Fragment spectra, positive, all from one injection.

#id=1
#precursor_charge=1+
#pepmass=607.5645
pico 137.124 intens. 8.3
pico 151.092 intens. 6.2
pico 165.193 intens. 4.4
pico 249.274 intens. 23.8
pico 267.302 intens. 100.0 [C19H39+]
pico 323.402 intens. 7.1
pico 551.443 intens. 36.7
pico 588.798 intens. 10.4
pico 589.761 intens. 21.6
pico 590.761 intens. 6.3
Assignment: Best ion formula, uncertain: C39H75O4+. A better scan would help confirm this. (p = 0.75). Retention 65.4 min.

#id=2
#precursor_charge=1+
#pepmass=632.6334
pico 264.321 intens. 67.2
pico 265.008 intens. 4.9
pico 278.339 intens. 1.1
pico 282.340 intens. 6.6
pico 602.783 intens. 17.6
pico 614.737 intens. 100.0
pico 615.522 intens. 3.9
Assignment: Composition C42H82NO2+; not identified further. A better scan would help confirm this. Much of the strong signal is not assigned to this ion. Retention 65.7 min.

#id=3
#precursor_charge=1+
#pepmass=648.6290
pico 95.085 intens. 82.6 [C7H11+]
pico 97.101 intens. 77.2 [C7H13+]
pico 109.101 intens. 100.0 [C8H13+]
pico 111.117 intens. 54.6 [C8H15+]
pico 123.116 intens. 74.6 [C9H15+]
pico 236.236 intens. 36.3 [C16H30N+]
pico 280.262 intens. 97.9 [C18H34NO+]
pico 368.387 intens. 55.5 [C24H50NO+]
pico 592.526 intens. 55.3
pico 630.659 intens. 84.8
Assignment: Best ion formula, uncertain: C42H82NO3+. (p = 0.85). Retention 65.4 min.

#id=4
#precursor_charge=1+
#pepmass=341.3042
pico 95.085 intens. 9.9 [C7H11+]
pico 97.101 intens. 5.0 [C7H13+]
pico 103.075 intens. 1.3 [C5H11O2+]
pico 109.101 intens. 7.0 [C8H13+]
pico 111.117 intens. 2.9 [C8H15+]
pico 123.116 intens. 3.8 [C9H15+]
pico 137.132 intens. 1.7 [C10H17+]
pico 267.267 intens. 2.7 [C18H35O+ loss of C3H6O2]
pico 285.278 intens. 8.4 [C18H37O2+ loss of C3H4O]
pico 341.304 intens. 100.0 [C21H41O3+ (precursor)]
Assignment: Likely the lipid MG 18:0 (C21H42O4, [M+H-H2O]+). (p = 0.83). Retention 65.6 min.

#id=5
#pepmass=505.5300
pico 95.085 intens. 28.1 [C7H11+]
pico 97.101 intens. 25.5 [C7H13+]
pico 109.101 intens. 41.8 [C8H13+]
pico 111.117 intens. 27.3 [C8H15+]
pico 123.117 intens. 43.8 [C9H15+]
pico 125.132 intens. 12.9 [C9H17+]
pico 137.132 intens. 21.6 [C10H17+]
pico 151.148 intens. 35.0 [C11H19+]
pico 165.163 intens. 19.9 [C12H21+]
pico 505.533 intens. 100.0 [C35H69O+ (precursor)]
Assignment: C35H69O+; most likely C35H68O as [M+H]+. No structure assigned. (p = 0.88). Retention 65.7 min.
Structure candidates for C35H68O [M+H]+, most likely first: pentatriacont-26-en-2-one, CCCCCCCCC=CCCCCCCCCCCCCCCCCCCCCCCCC(C)=O 7%; pentatriacont-9-en-18-one, CCCCCCCCC=CCCCCCCCC(=O)CCCCCCCCCCCCCCCCC 6%; none of these 87%

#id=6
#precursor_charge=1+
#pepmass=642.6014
pico 132.138 intens. 20.8 [C7H18NO+]
pico 264.268 intens. 56.3 [C18H34N+]
pico 292.299 intens. 51.7 [C20H38N+]
pico 371.370 intens. 10.8
pico 427.431 intens. 8.7
pico 428.436 intens. 6.9
pico 497.548 intens. 18.2
pico 510.559 intens. 18.2 [C34H72NO+]
pico 511.562 intens. 100.0
pico 586.444 intens. 6.8
Assignment: Best ion formula, uncertain: C39H80NO5+. (p = 0.73). Retention 65.4 min.

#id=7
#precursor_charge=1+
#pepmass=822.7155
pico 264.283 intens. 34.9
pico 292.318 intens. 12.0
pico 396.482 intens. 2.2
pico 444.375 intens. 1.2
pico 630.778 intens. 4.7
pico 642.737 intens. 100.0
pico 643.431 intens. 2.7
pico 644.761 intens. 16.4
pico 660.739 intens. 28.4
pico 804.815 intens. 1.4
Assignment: Composition C50H96NO7+; not identified further. A better scan would help confirm this. Much of the strong signal is not assigned to this ion. Retention 65.5 min.

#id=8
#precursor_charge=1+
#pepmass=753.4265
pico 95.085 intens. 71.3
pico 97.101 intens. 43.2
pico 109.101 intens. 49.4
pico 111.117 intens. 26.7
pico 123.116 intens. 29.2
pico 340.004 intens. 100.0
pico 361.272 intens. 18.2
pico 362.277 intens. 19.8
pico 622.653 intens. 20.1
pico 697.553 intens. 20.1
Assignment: Small ions: 123.116 C9H15+, 111.117 C8H15+, 109.101 C8H13+, 97.101 C7H13+, 95.085 C7H11+. Retention 65.5 min.

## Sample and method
Source: Homo sapiens
Mass spectrometer: LTQ Orbitrap Velos
Preparation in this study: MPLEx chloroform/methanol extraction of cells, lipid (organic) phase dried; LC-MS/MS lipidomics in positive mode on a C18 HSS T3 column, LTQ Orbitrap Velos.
Material: primary lung fibroblasts
Treatment: mock infection (control)
Time: 12 h
Method: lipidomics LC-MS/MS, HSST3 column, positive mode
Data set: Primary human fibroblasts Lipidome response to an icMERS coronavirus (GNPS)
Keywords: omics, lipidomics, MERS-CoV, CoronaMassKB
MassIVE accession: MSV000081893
